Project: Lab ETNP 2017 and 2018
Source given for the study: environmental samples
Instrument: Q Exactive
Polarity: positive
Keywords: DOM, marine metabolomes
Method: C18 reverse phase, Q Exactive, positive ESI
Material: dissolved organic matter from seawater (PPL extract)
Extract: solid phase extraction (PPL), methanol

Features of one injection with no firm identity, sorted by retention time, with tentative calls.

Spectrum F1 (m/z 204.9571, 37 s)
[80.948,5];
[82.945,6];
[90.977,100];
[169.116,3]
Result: Likely inorganic or metal-containing ion.

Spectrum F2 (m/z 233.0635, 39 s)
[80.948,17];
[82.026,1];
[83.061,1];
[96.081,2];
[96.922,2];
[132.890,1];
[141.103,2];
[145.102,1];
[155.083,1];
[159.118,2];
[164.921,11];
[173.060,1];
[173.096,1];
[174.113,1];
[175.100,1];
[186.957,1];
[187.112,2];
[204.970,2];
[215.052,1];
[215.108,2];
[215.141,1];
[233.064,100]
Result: Ion formula probably C7H14NaO7+. A better scan would help confirm this.

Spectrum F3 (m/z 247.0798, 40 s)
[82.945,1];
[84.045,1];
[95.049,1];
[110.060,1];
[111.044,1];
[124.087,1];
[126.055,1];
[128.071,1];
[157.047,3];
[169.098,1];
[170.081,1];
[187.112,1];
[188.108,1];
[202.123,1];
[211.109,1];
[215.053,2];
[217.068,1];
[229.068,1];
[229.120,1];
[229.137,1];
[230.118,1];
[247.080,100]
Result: Losses from the precursor: CH2O to 217.068, CH4O to 215.053. Fragments with one fitting formula: 170.081 C8H12NO3+, 128.071 C6H10NO2+, 126.055 C6H8NO2+, 124.087 C6H10N3+, 111.044 C6H7O2+, 110.060 C6H8NO+, 95.049 C6H7O+, 84.045 C4H6NO+. No formula scored well. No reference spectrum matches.

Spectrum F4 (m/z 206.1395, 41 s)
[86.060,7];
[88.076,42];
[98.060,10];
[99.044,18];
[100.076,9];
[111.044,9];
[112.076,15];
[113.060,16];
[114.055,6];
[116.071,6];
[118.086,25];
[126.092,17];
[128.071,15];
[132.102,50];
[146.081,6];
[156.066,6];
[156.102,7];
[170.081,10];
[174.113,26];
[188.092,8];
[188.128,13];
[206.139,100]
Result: Likely formula C9H19NO4 ([M+H]+, ion C9H20NO4+).
Fragment ions: 86.060 = C4H8NO+ loss of C5H12O3; 88.076 = C4H10NO+ loss of C5H10O3; 98.060 = C5H8NO+ loss of C4H12O3; 99.044 = C5H7O2+ loss of C4H13NO2; 100.076 = C5H10NO+ loss of C4H10O3; 111.044 = C6H7O2+ loss of C3H13NO2; 112.076 = C6H10NO+ loss of C3H10O3; 113.060 = C6H9O2+ loss of C3H11NO2; 116.071 = C5H10NO2+ loss of C4H10O2; 118.086 = C5H12NO2+ loss of C4H8O2; 126.092 = C7H12NO+ loss of C2H8O3; 128.071 = C6H10NO2+ loss of C3H10O2; 132.102 = C6H14NO2+ loss of C3H6O2; 146.081 = C6H12NO3+ loss of C3H8O; 156.102 = C8H14NO2+ loss of CH6O2; 174.113 = C8H16NO3+ loss of CH4O; 188.128 = C9H18NO3+ loss of H2O; 206.139 = precursor

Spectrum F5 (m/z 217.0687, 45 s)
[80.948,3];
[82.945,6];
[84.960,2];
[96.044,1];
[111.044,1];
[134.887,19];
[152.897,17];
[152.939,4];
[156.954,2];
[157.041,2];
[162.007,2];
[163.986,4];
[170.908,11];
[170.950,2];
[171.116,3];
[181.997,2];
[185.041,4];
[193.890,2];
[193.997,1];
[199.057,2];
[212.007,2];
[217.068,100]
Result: Likely inorganic or metal-containing ion. A better scan would help confirm this.

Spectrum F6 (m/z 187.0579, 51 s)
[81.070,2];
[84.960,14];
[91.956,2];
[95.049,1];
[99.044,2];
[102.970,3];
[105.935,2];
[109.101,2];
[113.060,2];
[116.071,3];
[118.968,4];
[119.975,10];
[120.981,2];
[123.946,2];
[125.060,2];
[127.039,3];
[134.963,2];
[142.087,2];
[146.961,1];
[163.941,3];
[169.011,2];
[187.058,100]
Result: Ion formula probably C6H12NaO5+. A better scan would help confirm this.

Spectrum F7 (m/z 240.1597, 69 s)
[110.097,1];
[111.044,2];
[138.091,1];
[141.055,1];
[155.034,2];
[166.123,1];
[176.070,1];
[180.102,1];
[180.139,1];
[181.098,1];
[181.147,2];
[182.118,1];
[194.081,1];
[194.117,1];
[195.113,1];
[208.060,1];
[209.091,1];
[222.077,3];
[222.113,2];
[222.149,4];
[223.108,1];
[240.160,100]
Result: Tentatively isoetharine, CCC(NC(C)C)C(O)c1ccc(O)c(O)c1 (C13H21NO3, [M+H]+).
Ranked candidates for C13H21NO3 [M+H]+: isoetharine, CCC(NC(C)C)C(O)c1ccc(O)c(O)c1, p=62%; none of these, p=38%
Fragment ions: 110.097 = C7H12N+ loss of C6H10O3; 111.044 = C6H7O2+ loss of C7H15NO; 138.091 = C8H12NO+ loss of C5H10O2; 141.055 = C7H9O3+ loss of C6H13N; 166.123 = C10H16NO+ loss of C3H6O2; 180.102 = C10H14NO2+ loss of C3H8O; 180.139 = C11H18NO+ loss of C2H4O2; 182.118 = C10H16NO2+ loss of C3H6O; 222.149 = C13H20NO2+ loss of H2O; 240.160 = precursor

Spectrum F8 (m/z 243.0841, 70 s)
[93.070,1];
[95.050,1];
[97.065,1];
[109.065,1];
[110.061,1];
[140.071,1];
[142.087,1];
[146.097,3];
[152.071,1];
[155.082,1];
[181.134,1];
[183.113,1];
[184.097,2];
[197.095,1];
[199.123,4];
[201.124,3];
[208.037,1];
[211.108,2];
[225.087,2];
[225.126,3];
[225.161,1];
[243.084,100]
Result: Ion formula probably C9H16NaO6+. This ion alone may not settle the call.

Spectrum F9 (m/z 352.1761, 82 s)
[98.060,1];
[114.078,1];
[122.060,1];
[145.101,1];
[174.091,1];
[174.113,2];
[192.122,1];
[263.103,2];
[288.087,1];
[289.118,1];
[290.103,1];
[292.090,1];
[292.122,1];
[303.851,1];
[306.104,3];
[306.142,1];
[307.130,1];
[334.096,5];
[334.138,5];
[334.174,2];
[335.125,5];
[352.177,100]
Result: Ion formula probably C18H26NO6+. This ion alone may not settle the call.

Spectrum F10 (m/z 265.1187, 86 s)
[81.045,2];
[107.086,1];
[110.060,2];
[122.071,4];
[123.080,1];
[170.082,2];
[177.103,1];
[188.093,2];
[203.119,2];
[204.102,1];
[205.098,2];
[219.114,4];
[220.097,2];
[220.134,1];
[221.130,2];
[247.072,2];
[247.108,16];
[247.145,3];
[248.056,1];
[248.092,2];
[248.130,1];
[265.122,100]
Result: Losses from the precursor: H2O to 247.108, CH3NO to 220.097, CH2O2 to 219.114, C2H4O2 to 205.098. Candidate ion formulas, none certain: C13H17N2O4+ 0.93. The first would be C13H16N2O4 as [M+H]+. Assuming C13H17N2O4+: fragment formulas: 248.092 C13H14NO4+, 247.108 C13H15N2O3+, 220.097 C12H14NO3+, 205.098 C11H13N2O2+, 204.102 C12H14NO2+, 203.119 C12H15N2O+, 188.093 C8H14NO4+, 177.103 C10H13N2O+, 170.082 C8H12NO3+, 123.080 C8H11O+, 110.060 C6H8NO+, 107.086 C8H11+, 81.045 C4H5N2+. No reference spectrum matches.

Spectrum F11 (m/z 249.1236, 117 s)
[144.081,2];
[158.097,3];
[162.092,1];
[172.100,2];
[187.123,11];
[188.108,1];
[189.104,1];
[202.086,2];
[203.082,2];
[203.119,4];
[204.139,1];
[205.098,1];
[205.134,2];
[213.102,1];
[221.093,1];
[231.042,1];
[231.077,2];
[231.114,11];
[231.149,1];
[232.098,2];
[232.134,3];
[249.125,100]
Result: Likely formula C13H16N2O3 ([M+H]+, ion C13H17N2O3+).
Fragment ions: 144.081 = C10H10N+ loss of C3H7NO3; 158.097 = C11H12N+ loss of C2H5NO3; 162.092 = C10H12NO+ loss of C3H5NO2; 172.100 = C11H12N2+•; 187.123 = C12H15N2+ loss of CH2O3; 188.108 = C12H14NO+ loss of CH3NO2; 202.086 = C12H12NO2+ loss of CH5NO; 203.082 = C11H11N2O2+ loss of C2H6O; 205.098 = C11H13N2O2+ loss of C2H4O; 205.134 = C12H17N2O+ loss of CO2; 213.102 = C13H13N2O+ loss of 2 H2O; 221.093 = C11H13N2O3+ loss of C2H4; 231.114 = C13H15N2O2+ loss of H2O; 232.098 = C13H14NO3+ loss of NH3; 249.125 = precursor

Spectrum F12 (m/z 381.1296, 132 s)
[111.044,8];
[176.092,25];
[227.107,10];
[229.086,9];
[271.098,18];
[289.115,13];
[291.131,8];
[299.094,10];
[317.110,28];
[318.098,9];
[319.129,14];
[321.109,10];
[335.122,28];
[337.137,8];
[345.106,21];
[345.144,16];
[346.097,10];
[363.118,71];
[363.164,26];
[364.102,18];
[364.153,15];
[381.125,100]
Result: Losses from the precursor: NH3 to 364.102, H2O to 363.118, C2H4O2 to 321.109. Fragments with one fitting formula: 111.044 C6H7O2+. No formula scored well. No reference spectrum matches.

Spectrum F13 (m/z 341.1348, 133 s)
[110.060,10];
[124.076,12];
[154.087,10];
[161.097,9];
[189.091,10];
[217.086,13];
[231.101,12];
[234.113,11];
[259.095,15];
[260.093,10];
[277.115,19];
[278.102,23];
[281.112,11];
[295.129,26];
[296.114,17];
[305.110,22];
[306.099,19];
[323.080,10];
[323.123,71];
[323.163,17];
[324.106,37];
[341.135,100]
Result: The ion is C15H21N2O7+.
Fragment ions: 110.060 = C6H8NO+; 124.076 = C7H10NO+; 154.087 = C8H12NO2+ loss of C7H9NO5; 161.097 = C11H13O+ loss of C4H8N2O6; 189.091 = C12H13O2+ loss of C3H8N2O5; 217.086 = C13H13O3+ loss of C2H8N2O4; 234.113 = C13H16NO3+ loss of C2H5NO4; 260.093 = C14H14NO4+ loss of CH7NO3; 278.102 = C14H16NO5+ loss of CH5NO2; 295.129 = C14H19N2O5+ loss of CH2O2; 296.114 = C14H18NO6+ loss of CH3NO; 341.135 = precursor

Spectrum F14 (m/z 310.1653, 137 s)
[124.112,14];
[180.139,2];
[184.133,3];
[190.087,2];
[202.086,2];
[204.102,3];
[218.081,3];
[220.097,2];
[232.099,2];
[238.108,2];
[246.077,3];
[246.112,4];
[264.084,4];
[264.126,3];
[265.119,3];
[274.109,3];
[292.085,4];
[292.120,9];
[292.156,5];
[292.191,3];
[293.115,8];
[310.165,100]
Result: Ion formula probably C16H24NO5+.

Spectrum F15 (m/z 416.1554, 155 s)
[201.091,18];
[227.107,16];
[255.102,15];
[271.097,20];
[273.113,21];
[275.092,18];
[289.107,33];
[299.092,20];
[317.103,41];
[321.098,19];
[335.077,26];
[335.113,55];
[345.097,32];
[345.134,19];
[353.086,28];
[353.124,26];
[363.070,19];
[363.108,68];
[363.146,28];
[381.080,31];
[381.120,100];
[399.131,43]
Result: Likely formula C18H22O10 ([M+NH4]+, ion C18H26NO10+).
Fragment ions: 201.091 = C13H13O2+; 227.107 = C15H15O2+ loss of C3H11NO8; 255.102 = C16H15O3+ loss of C2H11NO7; 271.097 = C16H15O4+ loss of C2H11NO6; 273.113 = C16H17O4+ loss of C2H9NO6; 275.092 = C15H15O5+ loss of C3H11NO5; 289.107 = C16H17O5+ loss of C2H9NO5; 299.092 = C17H15O5+ loss of CH11NO5; 317.103 = C17H17O6+ loss of CH9NO4; 321.098 = C16H17O7+ loss of C2H9NO3; 335.077 = C16H15O8+ loss of C2H11NO2; 335.113 = C17H19O7+ loss of CH7NO3; 345.097 = C18H17O7+ loss of H9NO3; 353.124 = C17H21O8+ loss of CH5NO2; 363.108 = C18H19O8+ loss of 2 H2O + NH3

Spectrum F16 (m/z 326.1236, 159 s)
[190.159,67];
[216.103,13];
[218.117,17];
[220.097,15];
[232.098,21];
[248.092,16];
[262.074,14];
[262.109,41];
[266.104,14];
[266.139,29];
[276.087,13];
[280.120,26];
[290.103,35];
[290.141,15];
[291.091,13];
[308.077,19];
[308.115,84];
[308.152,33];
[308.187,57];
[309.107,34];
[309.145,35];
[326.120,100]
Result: Likely formula C15H19NO7 ([M+H]+, ion C15H20NO7+).
Fragment ions: 216.103 = C13H14NO2+ loss of C2H6O5; 218.117 = C13H16NO2+ loss of C2H4O5; 220.097 = C12H14NO3+ loss of C3H6O4; 232.098 = C13H14NO3+ loss of C2H6O4; 248.092 = C13H14NO4+ loss of C2H6O3; 262.109 = C14H16NO4+ loss of CH2O2 + H2O; 276.087 = C14H14NO5+ loss of CH6O2; 290.103 = C15H16NO5+ loss of 2 H2O; 326.120 = precursor

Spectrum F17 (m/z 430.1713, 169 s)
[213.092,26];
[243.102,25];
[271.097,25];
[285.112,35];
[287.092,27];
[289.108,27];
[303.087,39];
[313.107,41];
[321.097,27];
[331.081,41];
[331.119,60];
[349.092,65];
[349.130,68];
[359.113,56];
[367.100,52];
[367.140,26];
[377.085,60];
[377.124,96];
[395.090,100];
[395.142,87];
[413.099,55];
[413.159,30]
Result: Likely formula C19H24O10 ([M+NH4]+, ion C19H28NO10+).
Fragment ions: 213.092 = C14H13O2+; 271.097 = C16H15O4+ loss of C3H13NO6; 285.112 = C17H17O4+ loss of C2H11NO6; 287.092 = C16H15O5+ loss of C3H13NO5; 289.108 = C16H17O5+ loss of C3H11NO5; 303.087 = C16H15O6+ loss of C3H13NO4; 313.107 = C18H17O5+ loss of CH11NO5; 321.097 = C16H17O7+ loss of C3H11NO3; 331.081 = C17H15O7+ loss of C2H13NO3; 331.119 = C18H19O6+ loss of CH9NO4; 349.092 = C17H17O8+ loss of C2H11NO2; 349.130 = C18H21O7+ loss of CH7NO3; 359.113 = C19H19O7+ loss of H9NO3; 367.140 = C18H23O8+ loss of CH5NO2; 377.124 = C19H21O8+ loss of 2 H2O + NH3

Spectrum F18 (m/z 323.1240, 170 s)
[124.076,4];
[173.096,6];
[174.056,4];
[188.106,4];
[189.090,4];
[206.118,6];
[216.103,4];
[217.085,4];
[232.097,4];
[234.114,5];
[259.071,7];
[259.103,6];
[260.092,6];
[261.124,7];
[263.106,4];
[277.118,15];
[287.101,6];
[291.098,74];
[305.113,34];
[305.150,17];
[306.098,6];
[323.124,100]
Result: Ion formula probably C15H19N2O6+.
Fragment ions: 124.076 = C7H10NO+ loss of C8H9NO5; 173.096 = C12H13O+ loss of C3H6N2O5; 174.056 = C10H8NO2+ loss of C5H11NO4; 188.106 = C12H14NO+ loss of C3H5NO5; 206.118 = C12H16NO2+ loss of C3H3NO4; 216.103 = C13H14NO2+ loss of C2H5NO4; 232.097 = C13H14NO3+ loss of C2H5NO3; 234.114 = C13H16NO3+ loss of C2H3NO3; 259.071 = C13H11N2O4+ loss of C2H8O2; 260.092 = C14H14NO4+ loss of CH5NO2; 261.124 = C14H17N2O3+ loss of CH2O3; 277.118 = C14H17N2O4+ loss of CH2O2; 291.098 = C14H15N2O5+ loss of CH4O; 305.113 = C15H17N2O5+ loss of H2O; 306.098 = C15H16NO6+ loss of NH3; 323.124 = precursor

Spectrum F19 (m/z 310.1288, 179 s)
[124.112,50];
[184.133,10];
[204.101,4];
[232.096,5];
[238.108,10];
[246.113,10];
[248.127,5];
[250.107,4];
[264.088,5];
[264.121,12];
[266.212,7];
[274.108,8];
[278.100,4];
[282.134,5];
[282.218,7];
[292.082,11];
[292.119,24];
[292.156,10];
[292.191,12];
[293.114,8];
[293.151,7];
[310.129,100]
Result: Ion formula probably C15H20NO6+.
Fragment ions: 124.112 = C8H14N+ loss of C7H6O6; 232.096 = C13H14NO3+ loss of C2H6O3; 238.108 = C12H16NO4+ loss of C3H4O2; 246.113 = C14H16NO3+ loss of CH2O2 + H2O; 264.088 = C13H14NO5+ loss of C2H6O; 274.108 = C15H16NO4+ loss of 2 H2O; 282.134 = C14H20NO5+ loss of CO; 292.119 = C15H18NO5+ loss of H2O; 310.129 = precursor

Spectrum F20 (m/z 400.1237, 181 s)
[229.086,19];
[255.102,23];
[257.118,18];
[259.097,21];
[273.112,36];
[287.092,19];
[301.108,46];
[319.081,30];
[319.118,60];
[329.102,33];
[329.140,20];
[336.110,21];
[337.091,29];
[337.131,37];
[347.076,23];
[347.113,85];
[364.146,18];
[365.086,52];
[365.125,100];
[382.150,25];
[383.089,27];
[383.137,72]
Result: Ion formula probably C17H22NO10+.

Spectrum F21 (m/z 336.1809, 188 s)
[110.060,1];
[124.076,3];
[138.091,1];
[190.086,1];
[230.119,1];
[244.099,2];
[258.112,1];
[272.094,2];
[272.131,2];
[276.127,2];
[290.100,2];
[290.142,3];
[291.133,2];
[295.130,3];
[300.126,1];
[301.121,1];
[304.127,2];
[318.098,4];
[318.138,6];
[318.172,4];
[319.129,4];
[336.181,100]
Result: Ion formula probably C18H26NO5+. A better scan would help confirm this.

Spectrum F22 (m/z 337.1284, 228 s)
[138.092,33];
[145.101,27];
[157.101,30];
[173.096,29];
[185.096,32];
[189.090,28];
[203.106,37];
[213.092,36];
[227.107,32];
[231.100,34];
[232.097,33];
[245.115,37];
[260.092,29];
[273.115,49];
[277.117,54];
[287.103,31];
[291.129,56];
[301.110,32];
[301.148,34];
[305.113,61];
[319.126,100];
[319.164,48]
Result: Fragments with one fitting formula: 157.101 C12H13+, 145.101 C11H13+, 138.092 C8H12NO+. No formula scored well. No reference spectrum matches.
